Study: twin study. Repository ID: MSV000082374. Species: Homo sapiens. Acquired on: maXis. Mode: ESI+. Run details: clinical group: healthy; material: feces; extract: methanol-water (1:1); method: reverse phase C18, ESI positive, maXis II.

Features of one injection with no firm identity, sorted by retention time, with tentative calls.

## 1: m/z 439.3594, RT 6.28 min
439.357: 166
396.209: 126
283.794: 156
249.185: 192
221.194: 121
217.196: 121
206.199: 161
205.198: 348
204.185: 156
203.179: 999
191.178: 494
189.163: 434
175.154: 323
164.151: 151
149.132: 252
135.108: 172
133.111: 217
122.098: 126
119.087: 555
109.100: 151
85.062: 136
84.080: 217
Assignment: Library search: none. No confident formula. Fragments with one fitting formula: 149.132 C11H17+, 84.080 C5H10N+. Possible markers: 84.080 (lysine or pipecolate immonium).

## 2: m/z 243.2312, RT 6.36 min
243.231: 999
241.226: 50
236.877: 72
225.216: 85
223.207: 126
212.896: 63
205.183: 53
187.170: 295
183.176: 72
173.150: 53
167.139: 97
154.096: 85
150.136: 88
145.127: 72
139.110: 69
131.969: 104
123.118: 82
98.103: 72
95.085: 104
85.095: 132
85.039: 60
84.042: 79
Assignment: Tentative composition C15H31O2+.

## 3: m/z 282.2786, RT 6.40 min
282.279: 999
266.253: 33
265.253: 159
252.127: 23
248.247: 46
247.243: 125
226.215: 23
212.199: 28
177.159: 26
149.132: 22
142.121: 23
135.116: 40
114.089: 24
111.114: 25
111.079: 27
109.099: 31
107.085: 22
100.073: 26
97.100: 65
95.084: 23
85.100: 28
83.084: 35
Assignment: Tentatively the lipid FA 18:1 amide (C18H35NO, [M+H]+).
Assigned peaks: 85.100 C6H13+ | 97.100 C7H13+ | 107.085 C8H11+ | 111.079 C7H11O+ | 135.116 C10H15+ | 142.121 C8H16NO+ | 149.132 C11H17+ | 212.199 C13H26NO+ (C5H10 lost) | 226.215 C14H28NO+ (C4H8 lost) | 265.253 C18H33O+ (NH3 lost) | 282.279 precursor

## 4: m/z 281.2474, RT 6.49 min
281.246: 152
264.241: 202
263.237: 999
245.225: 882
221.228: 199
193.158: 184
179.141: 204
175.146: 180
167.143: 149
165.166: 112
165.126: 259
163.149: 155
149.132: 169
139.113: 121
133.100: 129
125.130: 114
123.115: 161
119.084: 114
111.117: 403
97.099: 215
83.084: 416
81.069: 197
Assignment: Ion C18H33O2+, likely [M+H]+ of C18H32O2; structure open. Class: Fatty Acyls.
Assigned peaks: 81.069 C6H9+ | 83.084 C6H11+ | 111.117 C8H15+ | 133.100 C10H13+ | 149.132 C11H17+ | 165.126 C11H17O+ | 167.143 C11H19O+ | 179.141 C12H19O+ | 193.158 C13H21O+ (C5H12O lost) | 245.225 C18H29+ (2 H2O lost) | 263.237 C18H31O+ (H2O lost) | 281.246 precursor

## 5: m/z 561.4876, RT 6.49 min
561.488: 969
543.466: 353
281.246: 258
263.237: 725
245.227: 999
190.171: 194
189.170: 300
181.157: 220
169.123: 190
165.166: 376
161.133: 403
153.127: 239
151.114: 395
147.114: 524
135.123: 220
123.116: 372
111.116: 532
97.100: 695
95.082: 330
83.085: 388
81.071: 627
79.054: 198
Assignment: Composition C36H65O4+; not identified further. A better scan would help confirm this.

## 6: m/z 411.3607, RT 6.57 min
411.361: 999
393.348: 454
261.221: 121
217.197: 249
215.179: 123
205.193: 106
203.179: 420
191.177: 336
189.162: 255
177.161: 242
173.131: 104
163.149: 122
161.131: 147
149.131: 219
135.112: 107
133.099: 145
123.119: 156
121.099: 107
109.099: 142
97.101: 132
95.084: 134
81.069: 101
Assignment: Ion C29H47O+, likely [M+H]+ of C29H46O; structure open.
Possible structures for C29H46O [M+H]+ (probability): CC1(C)CCC2CCC3(C)C(=CCC4C5(C)CCC(=O)C(C)(C)C5CCC43C)C2C1 (0.12) | not listed (0.88)
Assigned peaks: 81.069 C6H9+ | 97.101 C7H13+ | 149.131 C11H17+ | 161.131 C12H17+ | 173.131 C13H17+ | 189.162 C14H21+ | 203.179 C15H23+ | 205.193 C15H25+ | 215.179 C16H23+ | 261.221 C18H29O+ | 393.348 C29H45+ (H2O lost) | 411.361 precursor

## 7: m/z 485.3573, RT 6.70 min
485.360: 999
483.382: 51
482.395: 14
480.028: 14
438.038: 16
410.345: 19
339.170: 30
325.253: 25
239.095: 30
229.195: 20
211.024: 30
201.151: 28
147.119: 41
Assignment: Tentative composition C29H50NaO4+. A better scan would help confirm this.

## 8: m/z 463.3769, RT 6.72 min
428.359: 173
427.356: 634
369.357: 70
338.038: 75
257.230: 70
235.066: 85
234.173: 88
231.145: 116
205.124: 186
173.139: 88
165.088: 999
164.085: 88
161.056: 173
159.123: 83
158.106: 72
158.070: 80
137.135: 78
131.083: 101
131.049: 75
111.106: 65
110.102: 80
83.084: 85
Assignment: Tentative composition C29H51O4+. Some main peaks are unassigned, so the spectrum may be mixed.

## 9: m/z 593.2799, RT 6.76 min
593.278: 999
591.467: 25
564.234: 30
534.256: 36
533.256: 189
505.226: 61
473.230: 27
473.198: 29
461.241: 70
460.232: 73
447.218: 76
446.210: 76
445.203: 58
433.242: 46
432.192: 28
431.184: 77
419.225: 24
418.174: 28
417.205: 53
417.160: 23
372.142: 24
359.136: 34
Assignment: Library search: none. No confident formula. Losses from the precursor: C2H4O2 to 533.256, C6H10O4 to 447.218.

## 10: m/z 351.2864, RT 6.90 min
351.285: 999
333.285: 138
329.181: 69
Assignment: Composition C20H40NaO3+; not identified further. Another ion of the same compound would help confirm this.

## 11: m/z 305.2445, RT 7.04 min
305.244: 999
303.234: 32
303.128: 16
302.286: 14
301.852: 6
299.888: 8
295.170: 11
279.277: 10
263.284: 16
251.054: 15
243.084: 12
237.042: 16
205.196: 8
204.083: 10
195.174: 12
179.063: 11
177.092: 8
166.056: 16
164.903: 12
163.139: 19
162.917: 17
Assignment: Tentative composition C18H34NaO2+. A better scan would help confirm this.

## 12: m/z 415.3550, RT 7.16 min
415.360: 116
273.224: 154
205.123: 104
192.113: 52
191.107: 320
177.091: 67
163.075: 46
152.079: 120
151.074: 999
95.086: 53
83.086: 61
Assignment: Tentative composition C28H47O2+. A better scan would help confirm this.
Possible structures for C28H46O2 [M+H]+ (probability): dehydro-gamma-tocopherol, Cc1c(O)cc2c(c1C)OC(C)(CCCC(C)CCCC(C)CCCC(C)C)C=C2 (0.10) | CC(=CCCC1(C)CCc2cc(O)c(C)c(C)c2O1)CCCC(C)CCCC(C)C (0.06) | CC(C)=CCCC(C)CCCC(C)CCCC1(C)CCc2cc(O)c(C)c(C)c2O1 (0.06) | CC(=CCCC(C)CCCC1(C)CCc2c(C)c(O)cc(C)c2O1)CCCC(C)C (0.04) | CC(=CCCC(C)CCCC1(C)CCc2cc(O)c(C)c(C)c2O1)CCCC(C)C (0.04) | not listed (0.70)
Assigned peaks: 83.086 C6H11+ | 95.086 C7H11+ | 151.074 C9H11O2+ | 163.075 C10H11O2+ | 177.091 C11H13O2+

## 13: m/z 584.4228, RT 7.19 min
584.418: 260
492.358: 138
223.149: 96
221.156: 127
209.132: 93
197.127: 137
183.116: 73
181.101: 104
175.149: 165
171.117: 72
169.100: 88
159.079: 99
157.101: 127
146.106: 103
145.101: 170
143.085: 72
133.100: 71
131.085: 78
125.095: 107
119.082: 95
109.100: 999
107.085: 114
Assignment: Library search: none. No confident formula. Fragments with one fitting formula: 169.100 C13H13+, 157.101 C12H13+, 145.101 C11H13+, 143.085 C11H11+, 133.100 C10H13+, 131.085 C10H11+, 109.100 C8H13+, 107.085 C8H11+.

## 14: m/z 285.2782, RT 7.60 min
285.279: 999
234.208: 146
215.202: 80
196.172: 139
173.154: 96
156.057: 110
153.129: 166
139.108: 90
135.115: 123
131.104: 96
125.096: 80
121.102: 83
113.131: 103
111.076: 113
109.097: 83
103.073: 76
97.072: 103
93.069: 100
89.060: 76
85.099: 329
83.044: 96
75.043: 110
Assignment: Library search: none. No confident formula. Fragments with one fitting formula: 113.131 C8H17+, 89.060 C4H9O2+. Possible markers: 89.060 (polyethylene glycol unit).

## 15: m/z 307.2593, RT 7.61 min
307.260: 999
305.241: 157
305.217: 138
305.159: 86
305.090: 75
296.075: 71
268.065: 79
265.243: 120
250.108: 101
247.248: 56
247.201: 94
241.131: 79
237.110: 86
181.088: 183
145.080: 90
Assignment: Composition C18H36NaO2+; not identified further. Another ion of the same compound would help confirm this.

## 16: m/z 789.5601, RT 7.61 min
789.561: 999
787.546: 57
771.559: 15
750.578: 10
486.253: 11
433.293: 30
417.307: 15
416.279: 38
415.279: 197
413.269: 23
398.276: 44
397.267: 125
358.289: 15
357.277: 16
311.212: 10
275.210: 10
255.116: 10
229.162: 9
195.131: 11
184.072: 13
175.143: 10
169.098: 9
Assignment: Tentative composition C48H78NaO7+. A better scan would help confirm this.
Possible structures for C48H78O7 [M+Na]+ (probability): CC(CCC(=O)O)C1CCC2C3C(O)CC4CC(OC(=O)CCC(C)C5CCC6C7CCC8CC(O)CCC8(C)C7CC(O)C56C)CCC4(C)C3CCC12C (0.03) | CC(CCC(=O)OC1CCC2(C)C(C1)CC(O)C1C2CCC2(C)C(C(C)CCC(=O)O)CCC12)C1CCC2C3C(O)CC4CC(O)CCC4(C)C3CCC12C (0.03) | CC(CCC(=O)OC1CCC2(C)C(CCC3C2CC(O)C2(C)C(C(C)CCC(=O)O)CCC32)C1)C1CCC2C3CCC4CC(O)CCC4(C)C3CC(O)C12C (0.03) | CC(CCC(=O)OC1CC2C(CCC3CC(O)CCC32C)C2CCC(C(C)CCC(=O)O)C12C)C1CCC2C3CCC4CC(O)CCC4(C)C3CC(O)C12C (0.03) | not listed (0.88)
Assigned peaks: 255.116 C20H15+ | 357.277 C24H37O2+ | 397.267 C24H38NaO3+ | 398.276 C24H39NaO3+• | 433.293 C26H41O5+ | 789.561 precursor

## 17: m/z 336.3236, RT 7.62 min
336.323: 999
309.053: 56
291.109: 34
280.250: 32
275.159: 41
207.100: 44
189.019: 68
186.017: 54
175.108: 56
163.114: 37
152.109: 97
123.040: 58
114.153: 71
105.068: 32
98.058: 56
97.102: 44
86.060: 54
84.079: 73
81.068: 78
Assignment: Tentative composition C22H42NO+. A better scan would help confirm this.

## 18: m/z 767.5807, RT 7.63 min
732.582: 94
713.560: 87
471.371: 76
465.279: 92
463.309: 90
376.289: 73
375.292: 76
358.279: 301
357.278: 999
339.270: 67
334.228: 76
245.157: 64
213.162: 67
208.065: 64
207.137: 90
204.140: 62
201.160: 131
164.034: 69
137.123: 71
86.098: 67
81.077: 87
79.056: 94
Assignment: Ion C48H79O7+, likely [M+H]+ of C48H78O7; structure open. Class: Steroids and steroid derivatives.
Possible structures for C48H78O7 [M+H]+ (probability): CC(CCC(=O)OC1CCC2(C)C(C1)CC(O)C1C2CCC2(C)C(C(C)CCC(=O)O)CCC12)C1CCC2C3C(O)CC4CC(O)CCC4(C)C3CCC12C (0.15) | not listed (0.85)
Assigned peaks: 207.137 C13H19O2+ | 213.162 C16H21+ | 357.278 C24H37O2+

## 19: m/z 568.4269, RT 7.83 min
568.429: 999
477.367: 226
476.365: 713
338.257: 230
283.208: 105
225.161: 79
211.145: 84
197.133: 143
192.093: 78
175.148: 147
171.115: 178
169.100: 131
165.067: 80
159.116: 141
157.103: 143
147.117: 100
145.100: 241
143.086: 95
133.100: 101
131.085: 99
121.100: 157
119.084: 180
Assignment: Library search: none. No confident formula. Fragments with one fitting formula: 169.100 C13H13+, 159.116 C12H15+, 147.117 C11H15+, 145.100 C11H13+, 133.100 C10H13+, 131.085 C10H11+, 121.100 C9H13+, 119.084 C9H11+.

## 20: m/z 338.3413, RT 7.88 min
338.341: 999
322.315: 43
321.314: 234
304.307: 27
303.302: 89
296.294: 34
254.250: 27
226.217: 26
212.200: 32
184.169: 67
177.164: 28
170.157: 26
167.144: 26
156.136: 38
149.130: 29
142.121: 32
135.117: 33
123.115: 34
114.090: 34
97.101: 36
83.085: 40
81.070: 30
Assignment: Tentatively the lipid FA 22:1 amide (C22H43NO, [M+H]+).
Assigned peaks: 81.070 C6H9+ | 83.085 C6H11+ | 97.101 C7H13+ | 114.090 C6H12NO+ | 123.115 C9H15+ | 135.117 C10H15+ | 177.164 C13H21+ | 184.169 C11H22NO+ | 212.200 C13H26NO+ | 226.217 C14H28NO+ | 296.294 C19H38NO+ (C3H6 lost) | 303.302 C22H39+ (H2O + NH3 lost) | 321.314 C22H41O+ (NH3 lost) | 338.341 precursor

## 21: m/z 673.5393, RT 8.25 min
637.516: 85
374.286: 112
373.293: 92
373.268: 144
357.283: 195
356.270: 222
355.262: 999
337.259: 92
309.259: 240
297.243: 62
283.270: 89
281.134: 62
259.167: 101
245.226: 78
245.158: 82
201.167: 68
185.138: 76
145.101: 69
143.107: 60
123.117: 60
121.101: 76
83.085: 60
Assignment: Likely CCCCCCCCC=CCCCCCCCC(=O)OC1CCC2(C)C(C1)CC(O)C1C2CC(O)C2(C)C(C(C)CCC(=O)O)CCC12 or a close isomer (C42H72O6, [M+H]+). Class: Steroids and steroid derivatives. A better scan would help confirm this.
Assigned peaks: 83.085 C6H11+ | 121.101 C9H13+ | 245.226 C18H29+ | 259.167 C17H23O2+ | 355.262 C24H35O2+ | 356.270 C24H36O2+• | 373.293 C21H41O5+ | 637.516 C42H69O4+ (2 H2O lost)

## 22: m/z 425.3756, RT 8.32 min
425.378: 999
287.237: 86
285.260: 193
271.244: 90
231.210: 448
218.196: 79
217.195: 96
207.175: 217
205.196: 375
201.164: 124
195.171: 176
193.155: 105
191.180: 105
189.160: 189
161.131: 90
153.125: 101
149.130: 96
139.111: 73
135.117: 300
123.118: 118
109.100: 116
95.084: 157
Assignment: Tentative composition C30H49O+.
